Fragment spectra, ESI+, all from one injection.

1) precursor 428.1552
428.150 (I=17) 411.129 (I=61) [C19H23O10+ (NH3 lost)] 410.147 (I=23) 393.158 (I=31) 393.120 (I=100) 375.147 (I=37) 375.109 (I=67) [C19H19O8+ (2 H2O + NH3 lost)] 365.125 (I=43) 357.135 (I=27) 357.098 (I=28) [C19H17O7+ (H9NO3 lost)] 347.151 (I=22) 347.114 (I=63) [C18H19O7+ (CH7NO3 lost)] 333.099 (I=17) 329.140 (I=32) 329.103 (I=43) [C18H17O6+ (CH9NO4 lost)] 319.119 (I=28) 311.129 (I=17) 311.092 (I=18) [C18H15O5+ (CH11NO5 lost)] 301.108 (I=37) [C17H17O5+ (C2H9NO5 lost)] 287.093 (I=16) 285.113 (I=18) [C17H17O4+ (C2H9NO6 lost)] 283.134 (I=15) [C18H19O3+ (CH7NO7 lost)] 283.098 (I=25) [C17H15O4+ (C2H11NO6 lost)] 273.113 (I=18) [C16H17O4+ (C3H9NO6 lost)] 259.097 (I=16) [C15H15O4+ (C4H11NO6 lost)] 257.118 (I=21) [C16H17O3+ (C3H9NO7 lost)] 255.102 (I=19) [C16H15O3+ (C3H11NO7 lost)] 241.087 (I=15)
What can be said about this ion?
Likely formula C19H22O10 ([M+NH4]+, ion C19H26NO10+). Estimated probability 0.90. Retention 188 s.

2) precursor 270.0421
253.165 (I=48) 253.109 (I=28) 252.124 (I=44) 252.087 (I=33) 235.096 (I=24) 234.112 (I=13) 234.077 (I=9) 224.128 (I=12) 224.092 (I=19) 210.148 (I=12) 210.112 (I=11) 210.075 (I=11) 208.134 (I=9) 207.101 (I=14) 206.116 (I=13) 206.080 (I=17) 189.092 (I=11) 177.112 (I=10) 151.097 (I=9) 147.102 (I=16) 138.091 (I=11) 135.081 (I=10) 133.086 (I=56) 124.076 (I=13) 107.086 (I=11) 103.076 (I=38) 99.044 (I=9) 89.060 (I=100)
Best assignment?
By mass alone: 135.081 C9H11O+, 124.076 C7H10NO+, 107.086 C8H11+, 99.044 C5H7O2+, 89.060 C4H9O2+. No confident formula. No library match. Retention 188 s.

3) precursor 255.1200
187.097 (I=19) [C9H15O4+ (C2H5NaO lost)] 153.158 (I=3) 85.065 (I=3) 85.029 (I=100) [C4H5O2+ (C7H15NaO3 lost)]
Annotation?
Best ion formula, uncertain: C11H20NaO5+. This ion alone may not settle the call. Estimated probability 0.65. Retention 190 s.

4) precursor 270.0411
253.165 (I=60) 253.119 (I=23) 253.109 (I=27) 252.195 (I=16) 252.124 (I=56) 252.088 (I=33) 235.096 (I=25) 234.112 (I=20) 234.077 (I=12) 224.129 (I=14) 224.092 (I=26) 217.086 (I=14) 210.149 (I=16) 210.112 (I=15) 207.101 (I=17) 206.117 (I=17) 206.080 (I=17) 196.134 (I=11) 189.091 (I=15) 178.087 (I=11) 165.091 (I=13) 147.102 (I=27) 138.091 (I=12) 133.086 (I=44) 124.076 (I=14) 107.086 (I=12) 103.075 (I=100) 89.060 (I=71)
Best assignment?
By mass alone: 89.060 C4H9O2+. No confident formula. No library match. Retention 194 s.

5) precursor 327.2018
327.201 (I=16) [C14H31O8+ (precursor)] 310.129 (I=25) 309.143 (I=13) 309.106 (I=7) 292.120 (I=10) 291.126 (I=7) 273.114 (I=5) 264.124 (I=7) 263.089 (I=6) 246.113 (I=5) 245.117 (I=7) 217.121 (I=5) 217.086 (I=7) 203.107 (I=7) 203.071 (I=5) 189.092 (I=6) 177.113 (I=11) [C8H17O4+ (C6H14O4 lost)] 175.076 (I=6) [C11H11O2+ (C3H20O6 lost)] 173.096 (I=5) [C12H13O+ (C2H18O7 lost)] 161.096 (I=5) [C11H13O+ (C3H18O7 lost)] 159.081 (I=5) [C11H11O+ (C3H20O7 lost)] 147.081 (I=5) [C10H11O+ (C4H20O7 lost)] 133.086 (I=53) [C6H13O3+ (C8H18O5 lost)] 124.076 (I=5) 119.086 (I=6) [C9H11+] 109.065 (I=5) [C7H9O+] 89.060 (I=100) [C4H9O2+] 87.044 (I=5) [C4H7O2+]
What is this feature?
Tentatively heptaethylene glycol, OCCOCCOCCOCCOCCOCCOCCO or a related isomer (C14H30O8, [M+H]+). Estimated probability 0.68. Retention 194 s.
Possible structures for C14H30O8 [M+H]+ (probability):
heptaethylene glycol, OCCOCCOCCOCCOCCOCCOCCO: 0.14
not listed: 0.86

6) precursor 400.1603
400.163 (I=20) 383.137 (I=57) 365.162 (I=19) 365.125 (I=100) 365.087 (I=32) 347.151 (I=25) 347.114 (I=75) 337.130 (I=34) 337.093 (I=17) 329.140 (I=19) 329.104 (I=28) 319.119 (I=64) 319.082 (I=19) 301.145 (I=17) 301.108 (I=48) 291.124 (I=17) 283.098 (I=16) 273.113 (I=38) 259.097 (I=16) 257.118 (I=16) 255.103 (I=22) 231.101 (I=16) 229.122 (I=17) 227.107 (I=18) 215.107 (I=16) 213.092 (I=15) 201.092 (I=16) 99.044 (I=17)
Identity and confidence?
Likely formula C18H22O9 ([M+NH4]+, ion C18H26NO9+). Retention 194 s.

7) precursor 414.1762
397.152 (I=38) 397.114 (I=52) 379.140 (I=89) [C19H23O8+ (H2O + NH3 lost)] 379.103 (I=100) 361.129 (I=81) [C19H21O7+ (2 H2O + NH3 lost)] 361.091 (I=53) 351.145 (I=20) [C18H23O7+ (CH5NO2 lost)] 351.108 (I=49) [C17H19O8+ (C2H9NO lost)] 343.118 (I=41) [C19H19O6+ (H9NO3 lost)] 333.134 (I=54) [C18H21O6+ (CH7NO3 lost)] 333.097 (I=60) [C17H17O7+ (C2H11NO2 lost)] 315.123 (I=55) [C18H19O5+ (CH9NO4 lost)] 315.086 (I=34) [C17H15O6+ (C2H13NO3 lost)] 305.103 (I=27) [C16H17O6+ (C3H11NO3 lost)] 297.113 (I=26) [C18H17O4+ (CH11NO5 lost)] 289.107 (I=21) [C16H17O5+ (C3H11NO4 lost)] 287.128 (I=31) [C17H19O4+ (C2H9NO5 lost)] 287.092 (I=31) [C16H15O5+ (C3H13NO4 lost)] 273.112 (I=22) [C16H17O4+ (C3H11NO5 lost)] 271.133 (I=20) [C17H19O3+ (C2H9NO6 lost)] 269.117 (I=27) [C17H17O3+ (C2H11NO6 lost)] 259.097 (I=22) 243.102 (I=23) 241.086 (I=20) 227.107 (I=19) [C15H15O2+ (C4H13NO7 lost)] 215.107 (I=22) [C14H15O2+ (C5H13NO7 lost)] 201.091 (I=20) [C13H13O2+] 169.050 (I=19) [C8H9O4+]
Best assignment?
Likely formula C19H24O9 ([M+NH4]+, ion C19H28NO9+). Estimated probability 0.99. Retention 196 s.

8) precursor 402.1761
385.151 (I=22) [C18H25O9+ (NH3 lost)] 385.113 (I=46) 367.140 (I=75) [C18H23O8+ (H2O + NH3 lost)] 367.102 (I=100) 349.129 (I=82) [C18H21O7+ (2 H2O + NH3 lost)] 349.091 (I=64) 339.108 (I=52) [C16H19O8+ (C2H9NO lost)] 331.118 (I=50) [C18H19O6+ (H9NO3 lost)] 331.081 (I=25) 321.134 (I=51) [C17H21O6+ (CH7NO3 lost)] 321.097 (I=75) [C16H17O7+ (C2H11NO2 lost)] 303.123 (I=59) [C17H19O5+ (CH9NO4 lost)] 303.087 (I=42) [C16H15O6+ (C2H13NO3 lost)] 293.102 (I=30) [C15H17O6+ (C3H11NO3 lost)] 289.107 (I=20) [C16H17O5+ (C2H11NO4 lost)] 285.112 (I=30) [C17H17O4+ (CH11NO5 lost)] 275.128 (I=27) [C16H19O4+ (C2H9NO5 lost)] 275.092 (I=35) [C15H15O5+ (C3H13NO4 lost)] 261.112 (I=18) [C15H17O4+ (C3H11NO5 lost)] 259.097 (I=21) [C15H15O4+ (C3H13NO5 lost)] 257.117 (I=29) [C16H17O3+ (C2H11NO6 lost)] 257.081 (I=20) [C15H13O4+ (C3H15NO5 lost)] 247.097 (I=23) 243.101 (I=18) [C15H15O3+ (C3H13NO6 lost)] 231.102 (I=28) 229.087 (I=18) 217.086 (I=19) [C13H13O3+ (C5H15NO6 lost)] 215.107 (I=23) [C14H15O2+ (C4H13NO7 lost)]
What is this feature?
Likely formula C18H24O9 ([M+NH4]+, ion C18H28NO9+). Estimated probability 0.98. Retention 197 s.

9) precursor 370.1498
370.148 (I=44) [C17H24NO8+ (precursor)] 353.162 (I=26) 353.127 (I=88) 352.140 (I=37) [C17H22NO7+ (H2O lost)] 352.103 (I=22) 335.151 (I=45) 335.114 (I=100) 334.131 (I=24) 317.139 (I=40) 317.103 (I=52) [C17H17O6+ (2 H2O + NH3 lost)] 307.119 (I=38) 299.128 (I=21) 292.119 (I=17) [C15H18NO5+ (C2H6O3 lost)] 289.144 (I=25) 289.108 (I=51) [C16H17O5+ (CH7NO3 lost)] 271.133 (I=20) 271.097 (I=32) [C16H15O4+ (CH9NO4 lost)] 261.112 (I=20) [C15H17O4+ (C2H7NO4 lost)] 245.117 (I=18) [C15H17O3+ (C2H7NO5 lost)] 243.102 (I=25) [C15H15O3+ (C2H9NO5 lost)] 215.107 (I=20) [C14H15O2+ (C3H9NO6 lost)] 201.091 (I=17) [C13H13O2+ (C4H11NO6 lost)] 157.050 (I=20) [C7H9O4+] 143.070 (I=17) [C7H11O3+] 111.044 (I=20) [C6H7O2+] 101.060 (I=20) [C5H9O2+] 99.044 (I=35) [C5H7O2+] 85.029 (I=20) [C4H5O2+]
Best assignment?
The ion is C17H24NO8+. Estimated probability 0.94. Retention 199 s.

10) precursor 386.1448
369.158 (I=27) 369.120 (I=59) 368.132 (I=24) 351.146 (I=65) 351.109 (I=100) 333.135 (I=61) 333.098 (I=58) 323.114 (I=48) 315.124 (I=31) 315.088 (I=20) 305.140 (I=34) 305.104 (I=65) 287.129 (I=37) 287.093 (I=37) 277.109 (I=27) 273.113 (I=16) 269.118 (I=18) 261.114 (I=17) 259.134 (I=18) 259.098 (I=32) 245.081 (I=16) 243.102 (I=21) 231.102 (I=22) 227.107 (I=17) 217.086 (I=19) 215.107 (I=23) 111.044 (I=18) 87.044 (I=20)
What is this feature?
Likely formula C17H20O9 ([M+NH4]+, ion C17H24NO9+). Retention 199 s.

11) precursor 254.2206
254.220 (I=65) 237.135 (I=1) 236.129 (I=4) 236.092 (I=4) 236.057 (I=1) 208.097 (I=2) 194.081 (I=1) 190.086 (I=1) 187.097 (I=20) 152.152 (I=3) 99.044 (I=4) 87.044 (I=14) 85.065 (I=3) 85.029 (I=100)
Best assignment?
No confident formula. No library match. Retention 200 s.

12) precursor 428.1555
411.127 (I=58) 393.157 (I=41) 393.119 (I=100) [C19H21O9+ (H2O + NH3 lost)] 375.145 (I=44) 375.108 (I=59) [C19H19O8+ (2 H2O + NH3 lost)] 365.124 (I=43) [C18H21O8+ (CH5NO2 lost)] 357.134 (I=30) 357.097 (I=26) [C19H17O7+ (H9NO3 lost)] 347.150 (I=30) 347.113 (I=59) [C18H19O7+ (CH7NO3 lost)] 333.098 (I=17) [C17H17O7+ (C2H9NO3 lost)] 329.139 (I=34) 329.102 (I=42) [C18H17O6+ (CH9NO4 lost)] 319.118 (I=24) [C17H19O6+ (C2H7NO4 lost)] 315.123 (I=16) [C18H19O5+ (CH7NO5 lost)] 311.128 (I=20) 301.144 (I=17) [C18H21O4+ (CH5NO6 lost)] 301.107 (I=29) [C17H17O5+ (C2H9NO5 lost)] 287.092 (I=21) [C16H15O5+ (C3H11NO5 lost)] 285.113 (I=17) [C17H17O4+ (C2H9NO6 lost)] 283.097 (I=19) [C17H15O4+ (C2H11NO6 lost)] 273.113 (I=20) [C16H17O4+ (C3H9NO6 lost)] 259.097 (I=16) [C15H15O4+ (C4H11NO6 lost)] 257.118 (I=20) [C16H17O3+ (C3H9NO7 lost)] 255.103 (I=17) 251.112 (I=19) 111.044 (I=17) [C6H7O2+] 99.044 (I=17) [C5H7O2+]
Best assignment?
Likely formula C19H22O10 ([M+NH4]+, ion C19H26NO10+). Estimated probability 0.89. Retention 200 s.

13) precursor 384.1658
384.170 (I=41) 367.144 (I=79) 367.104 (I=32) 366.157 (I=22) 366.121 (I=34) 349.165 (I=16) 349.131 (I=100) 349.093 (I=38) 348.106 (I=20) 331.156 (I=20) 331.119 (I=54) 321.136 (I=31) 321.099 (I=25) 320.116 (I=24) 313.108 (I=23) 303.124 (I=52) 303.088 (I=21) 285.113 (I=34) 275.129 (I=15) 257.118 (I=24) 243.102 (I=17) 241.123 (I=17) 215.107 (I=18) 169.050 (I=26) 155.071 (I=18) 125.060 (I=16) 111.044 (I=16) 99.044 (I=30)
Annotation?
The ion is C18H26NO8+. This ion alone may not settle the call. Retention 200 s.

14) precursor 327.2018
327.200 (I=12) [C14H31O8+ (precursor)] 310.128 (I=9) 309.143 (I=5) 309.103 (I=2) 292.122 (I=4) 291.126 (I=2) 283.176 (I=2) 281.149 (I=2) 273.112 (I=2) 264.124 (I=3) 263.131 (I=2) 263.089 (I=2) 245.117 (I=2) 239.150 (I=2) 231.101 (I=2) 217.086 (I=2) 203.106 (I=2) 189.091 (I=2) 177.112 (I=10) [C8H17O4+ (C6H14O4 lost)] 175.111 (I=2) 175.076 (I=2) 161.097 (I=2) 147.080 (I=2) 133.086 (I=59) [C6H13O3+ (C8H18O5 lost)] 119.086 (I=2) 107.070 (I=2) 89.060 (I=100) [C4H9O2+] 87.044 (I=3)
Which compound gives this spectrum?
[M+H]+ of C14H30O8; probably heptaethylene glycol, OCCOCCOCCOCCOCCOCCOCCO or a near isomer. Estimated probability 0.70. Retention 201 s.
Possible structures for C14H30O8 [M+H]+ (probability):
heptaethylene glycol, OCCOCCOCCOCCOCCOCCOCCO: 0.14
not listed: 0.86

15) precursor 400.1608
400.156 (I=15) [C18H26NO9+ (precursor)] 383.137 (I=55) 365.162 (I=24) 365.125 (I=100) 365.087 (I=22) 347.151 (I=31) 347.114 (I=70) [C18H19O7+ (2 H2O + NH3 lost)] 337.130 (I=34) 329.140 (I=24) 329.103 (I=30) [C18H17O6+ (H9NO3 lost)] 319.119 (I=57) [C17H19O6+ (CH7NO3 lost)] 319.082 (I=15) [C16H15O7+ (C2H11NO2 lost)] 305.104 (I=17) 301.145 (I=22) 301.109 (I=43) [C17H17O5+ (CH9NO4 lost)] 291.124 (I=16) [C16H19O5+ (C2H7NO4 lost)] 283.098 (I=17) 273.114 (I=34) [C16H17O4+ (C2H9NO5 lost)] 259.097 (I=17) [C15H15O4+ (C3H11NO5 lost)] 257.118 (I=18) [C16H17O3+ (C2H9NO6 lost)] 255.102 (I=20) [C16H15O3+ (C2H11NO6 lost)] 231.102 (I=17) [C14H15O3+ (C4H11NO6 lost)] 229.123 (I=18) [C15H17O2+ (C3H9NO7 lost)] 227.107 (I=16) [C15H15O2+ (C3H11NO7 lost)] 131.071 (I=19) [C6H11O3+] 111.044 (I=18) [C6H7O2+] 99.044 (I=22) [C5H7O2+] 87.044 (I=17) [C4H7O2+]
What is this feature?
Likely formula C18H22O9 ([M+NH4]+, ion C18H26NO9+). Estimated probability 0.96. Retention 201 s.

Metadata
Source given for the study: environmental samples
Instrument: Q Exactive
Study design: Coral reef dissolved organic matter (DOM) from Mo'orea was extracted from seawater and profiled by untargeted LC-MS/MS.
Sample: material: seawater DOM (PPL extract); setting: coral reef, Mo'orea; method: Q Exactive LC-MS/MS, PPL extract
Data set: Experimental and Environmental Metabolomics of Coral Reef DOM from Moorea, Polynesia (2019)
